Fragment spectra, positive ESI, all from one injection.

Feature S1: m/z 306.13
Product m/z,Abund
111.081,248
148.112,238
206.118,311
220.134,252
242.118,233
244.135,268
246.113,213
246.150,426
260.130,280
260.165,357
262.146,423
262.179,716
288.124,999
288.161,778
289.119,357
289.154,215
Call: Fragments with one fitting formula: 148.112 C10H14N+, 111.081 C7H11O+. RT = 40 s

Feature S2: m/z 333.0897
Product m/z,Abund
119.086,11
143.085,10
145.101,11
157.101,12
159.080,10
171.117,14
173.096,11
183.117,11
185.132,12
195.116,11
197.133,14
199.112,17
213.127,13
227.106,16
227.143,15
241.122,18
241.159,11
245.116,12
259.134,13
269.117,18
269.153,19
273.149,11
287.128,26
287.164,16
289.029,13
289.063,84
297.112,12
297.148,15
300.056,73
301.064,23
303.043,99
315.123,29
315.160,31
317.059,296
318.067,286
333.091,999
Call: Not annotated. RT = 302 s

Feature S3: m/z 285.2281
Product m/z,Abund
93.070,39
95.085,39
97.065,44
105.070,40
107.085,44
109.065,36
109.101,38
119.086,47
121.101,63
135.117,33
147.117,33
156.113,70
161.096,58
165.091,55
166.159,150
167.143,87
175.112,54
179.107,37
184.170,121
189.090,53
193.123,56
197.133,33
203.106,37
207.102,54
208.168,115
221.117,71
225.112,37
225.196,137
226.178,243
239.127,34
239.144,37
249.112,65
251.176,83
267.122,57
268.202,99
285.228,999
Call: Fragments with one fitting formula: 166.159 C11H20N+, 156.113 C7H14N3O+, 147.117 C11H15+, 107.085 C8H11+, 105.070 C8H9+, 95.085 C7H11+, 93.070 C7H9+. RT = 325 s

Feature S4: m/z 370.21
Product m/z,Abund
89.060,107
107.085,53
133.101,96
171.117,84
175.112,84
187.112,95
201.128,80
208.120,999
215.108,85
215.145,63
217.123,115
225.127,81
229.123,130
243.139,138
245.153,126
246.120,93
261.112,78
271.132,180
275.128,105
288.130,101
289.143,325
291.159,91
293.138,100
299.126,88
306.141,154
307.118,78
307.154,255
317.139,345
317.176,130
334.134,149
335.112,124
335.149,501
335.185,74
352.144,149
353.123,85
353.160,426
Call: Fragments with one fitting formula: 171.117 C13H15+, 107.085 C8H11+, 89.060 C4H9O2+. RT = 329 s

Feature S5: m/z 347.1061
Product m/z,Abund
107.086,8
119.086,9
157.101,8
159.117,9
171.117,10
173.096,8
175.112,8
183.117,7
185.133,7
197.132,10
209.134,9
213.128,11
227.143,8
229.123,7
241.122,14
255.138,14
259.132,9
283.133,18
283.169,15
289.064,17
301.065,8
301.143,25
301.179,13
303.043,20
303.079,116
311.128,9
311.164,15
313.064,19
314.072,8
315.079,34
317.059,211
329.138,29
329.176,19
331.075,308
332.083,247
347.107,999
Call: Not annotated. RT = 350 s

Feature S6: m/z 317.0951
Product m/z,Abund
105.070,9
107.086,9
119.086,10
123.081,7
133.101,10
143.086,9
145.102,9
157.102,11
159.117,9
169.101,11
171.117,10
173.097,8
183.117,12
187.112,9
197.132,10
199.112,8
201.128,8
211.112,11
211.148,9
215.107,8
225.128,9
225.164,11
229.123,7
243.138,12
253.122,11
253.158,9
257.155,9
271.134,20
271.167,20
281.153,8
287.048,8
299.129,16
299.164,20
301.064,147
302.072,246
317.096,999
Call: Unassigned. RT = 363 s

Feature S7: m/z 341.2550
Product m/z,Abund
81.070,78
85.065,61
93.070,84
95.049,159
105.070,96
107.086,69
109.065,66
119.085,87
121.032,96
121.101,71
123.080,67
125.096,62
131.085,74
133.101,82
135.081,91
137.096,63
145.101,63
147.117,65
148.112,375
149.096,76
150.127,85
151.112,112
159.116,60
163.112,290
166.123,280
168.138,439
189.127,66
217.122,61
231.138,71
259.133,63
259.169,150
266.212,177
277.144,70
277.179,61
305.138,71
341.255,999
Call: Fragments with one fitting formula: 168.138 C10H18NO+, 166.123 C10H16NO+, 159.116 C12H15+, 151.112 C10H15O+, 150.127 C10H16N+, 148.112 C10H14N+, 147.117 C11H15+, 135.081 C9H11O+, 131.085 C10H11+, 123.080 C8H11O+, 121.101 C9H13+, 119.085 C9H11+, 109.065 C7H9O+, 107.086 C8H11+, 105.070 C8H9+, 95.049 C6H7O+, 93.070 C7H9+, 85.065 C5H9O+, 81.070 C6H9+. RT = 395 s

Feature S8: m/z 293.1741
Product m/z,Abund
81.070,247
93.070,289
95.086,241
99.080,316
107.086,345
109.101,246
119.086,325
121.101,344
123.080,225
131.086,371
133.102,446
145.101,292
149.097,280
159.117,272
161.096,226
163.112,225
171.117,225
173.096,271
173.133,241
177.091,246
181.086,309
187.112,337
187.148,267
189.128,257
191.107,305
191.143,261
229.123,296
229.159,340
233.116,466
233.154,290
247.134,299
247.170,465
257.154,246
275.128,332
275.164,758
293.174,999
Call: Fragments with one fitting formula: 173.133 C13H17+, 171.117 C13H15+, 159.117 C12H15+, 149.097 C10H13O+, 131.086 C10H11+, 123.080 C8H11O+, 121.101 C9H13+, 119.086 C9H11+, 109.101 C8H13+, 107.086 C8H11+, 99.080 C6H11O+, 95.086 C7H11+, 93.070 C7H9+, 81.070 C6H9+. RT = 484 s

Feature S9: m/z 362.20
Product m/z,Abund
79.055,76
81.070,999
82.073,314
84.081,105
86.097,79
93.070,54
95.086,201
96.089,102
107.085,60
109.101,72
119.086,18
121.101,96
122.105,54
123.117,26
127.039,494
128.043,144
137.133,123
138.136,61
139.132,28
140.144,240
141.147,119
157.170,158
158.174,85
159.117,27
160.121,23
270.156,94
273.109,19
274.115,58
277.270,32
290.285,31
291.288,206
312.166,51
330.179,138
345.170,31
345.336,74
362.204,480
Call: Fragments with one fitting formula: 157.170 C9H21N2+, 140.144 C9H18N+, 137.133 C10H17+, 127.039 C6H7O3+, 121.101 C9H13+, 109.101 C8H13+, 107.085 C8H11+, 95.086 C7H11+, 93.070 C7H9+, 86.097 C5H12N+, 84.081 C5H10N+, 81.070 C6H9+, 79.055 C6H7+. RT = 508 s

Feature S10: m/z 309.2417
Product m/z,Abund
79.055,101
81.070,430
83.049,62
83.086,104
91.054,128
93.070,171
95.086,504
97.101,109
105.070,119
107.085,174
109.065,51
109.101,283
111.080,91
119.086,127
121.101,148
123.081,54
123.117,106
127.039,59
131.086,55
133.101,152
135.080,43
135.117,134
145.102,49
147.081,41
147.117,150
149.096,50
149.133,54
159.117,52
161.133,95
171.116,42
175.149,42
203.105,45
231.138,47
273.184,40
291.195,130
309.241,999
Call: Fragments with one fitting formula: 161.133 C12H17+, 149.133 C11H17+, 149.096 C10H13O+, 147.117 C11H15+, 135.117 C10H15+, 127.039 C6H7O3+, 123.117 C9H15+, 123.081 C8H11O+, 121.101 C9H13+, 119.086 C9H11+, 111.080 C7H11O+, 109.101 C8H13+, 109.065 C7H9O+, 107.085 C8H11+, 105.070 C8H9+, 97.101 C7H13+, 95.086 C7H11+, 93.070 C7H9+, 91.054 C7H7+, 83.086 C6H11+, 83.049 C5H7O+, 81.070 C6H9+, 79.055 C6H7+. RT = 572 s

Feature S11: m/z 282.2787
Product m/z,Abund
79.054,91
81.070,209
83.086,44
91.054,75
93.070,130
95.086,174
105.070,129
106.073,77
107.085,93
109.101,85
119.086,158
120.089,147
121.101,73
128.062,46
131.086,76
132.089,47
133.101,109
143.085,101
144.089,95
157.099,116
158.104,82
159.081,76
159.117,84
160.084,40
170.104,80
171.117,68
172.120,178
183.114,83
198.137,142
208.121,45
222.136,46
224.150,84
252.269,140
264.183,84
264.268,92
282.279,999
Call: Fragments with one fitting formula: 109.101 C8H13+, 95.086 C7H11+, 83.086 C6H11+, 81.070 C6H9+, 79.054 C6H7+. RT = 597 s

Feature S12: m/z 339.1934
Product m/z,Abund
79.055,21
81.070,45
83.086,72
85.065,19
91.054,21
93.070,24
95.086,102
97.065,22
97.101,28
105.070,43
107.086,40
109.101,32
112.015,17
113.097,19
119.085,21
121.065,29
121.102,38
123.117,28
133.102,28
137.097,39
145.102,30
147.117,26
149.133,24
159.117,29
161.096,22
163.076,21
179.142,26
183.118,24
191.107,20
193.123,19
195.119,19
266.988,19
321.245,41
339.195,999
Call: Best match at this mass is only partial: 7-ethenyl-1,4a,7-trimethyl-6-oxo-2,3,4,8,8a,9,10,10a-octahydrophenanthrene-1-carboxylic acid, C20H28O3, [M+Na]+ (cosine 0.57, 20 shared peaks). Fragments with one fitting formula: 159.117 C12H15+, 149.133 C11H17+, 147.117 C11H15+, 137.097 C9H13O+, 123.117 C9H15+, 121.102 C9H13+, 121.065 C8H9O+, 119.085 C9H11+, 113.097 C7H13O+, 109.101 C8H13+, 107.086 C8H11+, 105.070 C8H9+, 97.101 C7H13+, 97.065 C6H9O+, 95.086 C7H11+, 93.070 C7H9+, 91.054 C7H7+, 85.065 C5H9O+, 83.086 C6H11+, 81.070 C6H9+, 79.055 C6H7+. RT = 611 s

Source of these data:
Source given for the study: environmental samples
Mass spectrometer: Q Exactive
Method: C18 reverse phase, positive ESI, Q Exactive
Material: seawater dissolved organic matter
Extract: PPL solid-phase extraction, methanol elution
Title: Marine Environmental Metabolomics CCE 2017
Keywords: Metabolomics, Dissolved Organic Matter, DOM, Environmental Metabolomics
